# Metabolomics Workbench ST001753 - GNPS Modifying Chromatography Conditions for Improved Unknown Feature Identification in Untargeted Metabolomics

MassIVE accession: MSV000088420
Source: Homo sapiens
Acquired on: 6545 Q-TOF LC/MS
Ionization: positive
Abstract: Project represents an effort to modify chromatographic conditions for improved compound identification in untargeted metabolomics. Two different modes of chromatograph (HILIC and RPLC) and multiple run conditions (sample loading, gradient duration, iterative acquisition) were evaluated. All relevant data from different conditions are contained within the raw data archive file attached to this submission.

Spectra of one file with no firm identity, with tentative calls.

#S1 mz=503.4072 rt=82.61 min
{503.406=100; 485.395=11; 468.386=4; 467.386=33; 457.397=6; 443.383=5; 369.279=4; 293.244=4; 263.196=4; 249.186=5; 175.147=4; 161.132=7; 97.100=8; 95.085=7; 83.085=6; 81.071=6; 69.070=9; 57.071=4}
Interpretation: Tentative composition C32H55O4+.
Peaks: 503.406 = C32H55O4+ precursor; 485.395 = C32H53O3+ (H2O lost); 467.386 = C32H51O2+ (2 H2O lost); 249.186 = C16H25O2+; 175.147 = C13H19+; 161.132 = C12H17+; 97.100 = C7H13+; 95.085 = C7H11+; 83.085 = C6H11+; 69.070 = C5H9+; 57.071 = C4H9+

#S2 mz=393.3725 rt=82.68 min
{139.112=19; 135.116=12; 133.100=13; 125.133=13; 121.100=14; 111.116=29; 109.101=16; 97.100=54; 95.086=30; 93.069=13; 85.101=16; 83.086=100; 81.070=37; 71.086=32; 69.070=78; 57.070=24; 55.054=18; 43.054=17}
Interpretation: C26H49O2+; most likely C26H48O2 as [M+H]+. No structure assigned. Class: Fatty Acyls.
Peaks: 139.112 = C9H15O+; 135.116 = C10H15+; 133.100 = C10H13+; 125.133 = C9H17+; 121.100 = C9H13+; 111.116 = C8H15+; 109.101 = C8H13+; 97.100 = C7H13+; 95.086 = C7H11+; 93.069 = C7H9+; 85.101 = C6H13+; 83.086 = C6H11+; 81.070 = C6H9+; 71.086 = C5H11+; 69.070 = C5H9+; 57.070 = C4H9+; 55.054 = C4H7+; 43.054 = C3H7+

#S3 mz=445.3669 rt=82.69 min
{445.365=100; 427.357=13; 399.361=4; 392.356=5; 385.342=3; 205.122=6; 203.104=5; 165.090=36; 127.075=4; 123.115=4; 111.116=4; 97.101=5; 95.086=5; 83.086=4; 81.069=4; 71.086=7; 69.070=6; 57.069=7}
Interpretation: C29H49O3+; most likely C29H48O3 as [M+H]+. No structure assigned.
Peaks: 445.365 = C29H49O3+ precursor; 427.357 = C29H47O2+ (H2O lost); 399.361 = C28H47O+ (CH2O2 lost); 205.122 = C13H17O2+; 165.090 = C10H13O2+; 127.075 = C7H11O2+; 123.115 = C9H15+; 111.116 = C8H15+; 97.101 = C7H13+; 95.086 = C7H11+; 83.086 = C6H11+; 81.069 = C6H9+; 71.086 = C5H11+; 69.070 = C5H9+; 57.069 = C4H9+
Ranked candidates for C29H48O3 [M+H]+: Cc1c(C)c2c(c(C)c1O)CC(=O)C(C)(CCCC(C)CCCC(C)CCCC(C)C)O2 18%; Cc1c(C)c2c(c(C)c1O)C(=O)CC(C)(CCCC(C)CCCC(C)CCCC(C)C)O2 8%; CC(=CCC1=C(C)C(=O)C2(C)OC2(C)C1=O)CCCC(C)CCCC(C)CCCC(C)C 8%; CC(=O)Oc1c(C)c(C)c2c(c1C)CCC(C)(CCCCCCCCCCCC(C)C)O2 5%; CC(=O)Oc1cc(C)c2c(c1)CCC(C)(CCCC(C)CCCC(C)CCCC(C)C)O2 4%; none of these 57%

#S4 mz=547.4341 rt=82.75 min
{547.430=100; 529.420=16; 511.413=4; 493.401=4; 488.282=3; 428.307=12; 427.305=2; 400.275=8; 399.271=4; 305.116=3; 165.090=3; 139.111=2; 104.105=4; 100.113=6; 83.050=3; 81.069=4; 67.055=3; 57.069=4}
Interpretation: Precursor loses H2O to 529.420, 2 H2O to 511.413, 3 H2O to 493.401. Fragments with one fitting formula: 100.113 C6H14N+, 83.050 C5H7O+, 81.069 C6H9+, 67.055 C5H7+, 57.069 C4H9+. Formula: undetermined. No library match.

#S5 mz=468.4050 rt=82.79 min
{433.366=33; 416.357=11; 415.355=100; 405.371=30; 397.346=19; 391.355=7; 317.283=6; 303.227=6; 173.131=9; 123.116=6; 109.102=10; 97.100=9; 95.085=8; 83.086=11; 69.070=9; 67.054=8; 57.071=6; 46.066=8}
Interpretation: C28H54NO4+; most likely C28H50O4 as [M+NH4]+. No structure assigned.
Peaks: 433.366 = C28H49O3+ (H2O + NH3 lost); 415.355 = C28H47O2+ (2 H2O + NH3 lost); 405.371 = C27H49O2+ (CH5NO2 lost); 397.346 = C28H45O+ (H9NO3 lost); 391.355 = C26H47O2+ (C2H7NO2 lost); 173.131 = C13H17+; 123.116 = C9H15+; 97.100 = C7H13+; 95.085 = C7H11+; 83.086 = C6H11+; 69.070 = C5H9+; 67.054 = C5H7+; 57.071 = C4H9+
Ranked candidates for C28H50O4 [M+NH4]+: ergosta-3beta,5alpha,6beta,25-tetrol, CC(CCC(C)C(C)(C)O)C1CCC2C3CC(O)C4(O)CC(O)CCC4(C)C3CCC12C 26%; none of these 74%

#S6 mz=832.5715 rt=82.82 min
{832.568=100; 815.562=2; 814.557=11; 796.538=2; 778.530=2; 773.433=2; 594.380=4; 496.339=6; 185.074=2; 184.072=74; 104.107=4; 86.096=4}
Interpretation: C44H83NO11P+; most likely C44H82NO11P as [M+H]+. No structure assigned. Class: Glycerophospholipids.
Peaks: 832.568 = C44H83NO11P+ precursor; 814.557 = C44H81NO10P+ (H2O lost); 496.339 = C24H51NO7P+; 184.072 = C5H15NO4P+; 104.107 = C5H14NO+; 86.096 = C5H12N+
Ranked candidates for C44H82NO11P [M+H]+: p-isopgf2-pc, CCCCCCCCCCCCCCCC(=O)OCC(COP(=O)([O-])OCC[N+](C)(C)C)OC(=O)CCCC=CCC1C(O)CC(O)C1C=CC(O)CCCCC 16%; CCCCCCCCCCCCCCCC(=O)OC(COC(=O)CCCC=CCC1C(O)CC(O)C1C=CC(O)CCCCC)COP(=O)([O-])OCC[N+](C)(C)C 10%; none of these 74%

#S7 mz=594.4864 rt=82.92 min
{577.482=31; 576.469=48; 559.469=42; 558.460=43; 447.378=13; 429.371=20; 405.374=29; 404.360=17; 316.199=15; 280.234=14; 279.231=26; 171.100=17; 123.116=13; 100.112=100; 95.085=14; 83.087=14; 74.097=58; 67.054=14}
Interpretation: Fragments with one fitting formula: 123.116 C9H15+, 100.112 C6H14N+, 95.085 C7H11+, 74.097 C4H12N+, 67.054 C5H7+. Formula: undetermined. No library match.

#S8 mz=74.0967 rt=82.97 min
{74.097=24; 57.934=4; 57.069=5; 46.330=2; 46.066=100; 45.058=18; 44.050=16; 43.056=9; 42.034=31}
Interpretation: Composition C4H12N+; not identified further. May be an in-source fragment.
Peaks: 74.097 = C4H12N+ precursor; 57.069 = C4H9+ (NH3 lost); 46.066 = C2H8N+ (C2H4 lost); 44.050 = C2H6N+ (C2H6 lost)
